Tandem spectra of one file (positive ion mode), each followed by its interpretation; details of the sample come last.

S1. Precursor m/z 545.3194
(87.044 28%) [C4H7O2+] (89.059 70%) [C4H9O2+] (102.066 22%) (103.038 42%) [C4H7O3+] (124.081 15%) (133.086 100%) (147.065 13%) [C6H11O4+] (155.101 14%) (177.111 87%) [C8H17O4+] (178.115 15%) (199.127 36%) (221.139 37%) [C10H21O5+] (243.153 23%) (265.170 19%)
Annotation?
Tentative composition C24H49O13+. A better scan would help confirm this. Estimated probability 0.83. tR 3.5 min.

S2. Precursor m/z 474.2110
(87.044 7%) [C4H7O2+] (89.062 8%) (124.079 6%) (141.053 12%) [C5H7N3O2+•] (146.094 9%) [C8H13NNa+] (207.093 28%) (208.091 9%) (300.146 13%) [C15H18N5O2+ (C9H11NaO2 lost)] (328.155 19%) (329.152 10%) (380.326 17%) (398.347 16%) (446.205 7%) (474.210 100%) [C24H29N5NaO4+ (precursor)]
Identity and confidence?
Tentative composition C24H29N5NaO4+. Estimated probability 0.75. tR 3.9 min.

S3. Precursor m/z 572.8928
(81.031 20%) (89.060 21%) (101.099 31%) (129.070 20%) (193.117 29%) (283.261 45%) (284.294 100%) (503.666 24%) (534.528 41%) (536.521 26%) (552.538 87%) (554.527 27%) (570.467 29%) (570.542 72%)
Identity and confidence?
By mass alone: 129.070 C10H9+, 89.060 C4H9O2+. Commonly read as 89.060 (polyethylene glycol unit), though other structures fit. No formula scored well. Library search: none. tR 9.6 min.

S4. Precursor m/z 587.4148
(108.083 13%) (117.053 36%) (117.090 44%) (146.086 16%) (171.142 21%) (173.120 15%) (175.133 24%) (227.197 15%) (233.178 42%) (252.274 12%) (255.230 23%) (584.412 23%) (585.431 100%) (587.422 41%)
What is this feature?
No formula scored well. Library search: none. tR 8.7 min.

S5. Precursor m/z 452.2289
(178.074 11%) [C9H10N2O2+•] (180.081 24%) [C13H10N+] (190.065 18%) [C14H8N+] (206.085 19%) [C14H10N2+•] (207.091 100%) [C14H11N2+] (208.093 14%) (235.097 80%) (236.102 17%) (247.120 11%) (290.165 13%) [C19H20N3+ (C5H10N2O4 lost)] (344.174 18%) [C22H22N3O+ (C2H8N2O3 lost)] (352.176 40%) [C19H22N5O2+ (C5H8O2 lost)] (431.332 34%) (434.217 14%) [C24H28N5O3+ (H2O lost)]
Which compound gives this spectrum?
[M+H]+ of C24H29N5O4, probably Valeryl-4-hydroxyvalsartan, CC(O)CCC(=O)N(Cc1ccc(-c2ccccc2-c2nn[nH]n2)cc1)C(C(=O)O)C(C)C. Class: Carboxylic acids and derivatives. Estimated probability 0.88. tR 3.9 min.
Candidates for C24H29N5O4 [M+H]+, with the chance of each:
Valeryl-4-hydroxyvalsartan, CC(O)CCC(=O)N(Cc1ccc(-c2ccccc2-c2nn[nH]n2)cc1)C(C(=O)O)C(C)C 0.88
not listed 0.12

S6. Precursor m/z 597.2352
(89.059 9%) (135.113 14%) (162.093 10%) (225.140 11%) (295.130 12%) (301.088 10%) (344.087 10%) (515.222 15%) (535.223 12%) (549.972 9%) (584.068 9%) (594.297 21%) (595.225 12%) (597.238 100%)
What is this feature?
Ion formula C33H35FN2NaO6+; adduct and structure open. This ion alone may not settle the call. tR 4.5 min.

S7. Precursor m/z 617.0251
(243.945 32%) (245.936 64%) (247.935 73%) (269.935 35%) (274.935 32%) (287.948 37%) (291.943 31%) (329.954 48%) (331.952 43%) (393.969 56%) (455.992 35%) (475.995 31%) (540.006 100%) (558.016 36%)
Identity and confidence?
Reads as inorganic or metal-containing ion. Estimated probability 0.65. tR 4.5 min.

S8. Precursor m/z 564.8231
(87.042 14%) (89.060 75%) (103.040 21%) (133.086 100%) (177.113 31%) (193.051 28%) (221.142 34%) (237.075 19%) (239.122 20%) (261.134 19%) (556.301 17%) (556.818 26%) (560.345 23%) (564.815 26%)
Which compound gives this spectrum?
By mass alone: 103.040 C4H7O3+, 89.060 C4H9O2+. Commonly read as 89.060 (polyethylene glycol unit), though other structures fit. No formula scored well. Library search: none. tR 3.5 min.

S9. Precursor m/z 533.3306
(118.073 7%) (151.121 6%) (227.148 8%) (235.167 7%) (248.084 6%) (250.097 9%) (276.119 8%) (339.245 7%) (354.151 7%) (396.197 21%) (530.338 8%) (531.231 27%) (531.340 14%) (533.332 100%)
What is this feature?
No formula scored well. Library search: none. tR 5.3 min.

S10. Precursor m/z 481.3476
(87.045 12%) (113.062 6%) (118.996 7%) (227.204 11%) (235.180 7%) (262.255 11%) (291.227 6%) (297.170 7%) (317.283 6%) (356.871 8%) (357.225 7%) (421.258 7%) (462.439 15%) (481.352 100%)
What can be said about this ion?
Tentative composition C26H50NaO6+. This ion alone may not settle the call. tR 8.4 min.

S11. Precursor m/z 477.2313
(95.048 5%) [C6H7O+] (131.075 5%) (148.948 5%) (210.128 23%) [C15H16N+] (210.158 6%) (219.136 6%) (241.181 10%) (249.022 6%) (266.155 100%) [C18H20NO+] (267.154 11%) (377.985 7%) (448.706 6%) (475.272 5%) (477.235 32%) [C29H34ClN2O2+ (precursor)]
Best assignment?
[M+H]+ of C29H33ClN2O2; best candidate, uncertain: Loperamide, CN(C)C(=O)C(CCN1CCC(O)(c2ccc(Cl)cc2)CC1)(c1ccccc1)c1ccccc1. Estimated probability 0.58. tR 4.7 min.
Candidates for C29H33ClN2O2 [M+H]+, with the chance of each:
Loperamide, CN(C)C(=O)C(CCN1CCC(O)(c2ccc(Cl)cc2)CC1)(c1ccccc1)c1ccccc1 0.58
not listed 0.42

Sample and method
Sample origin: Homo sapiens
Acquired on: maXis impact HD
Method: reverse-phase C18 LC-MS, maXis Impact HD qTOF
Material: stool (fecal swab)
Extract: 90% ethanol-water
Title: American Gut Phase 1 - Metabolomics
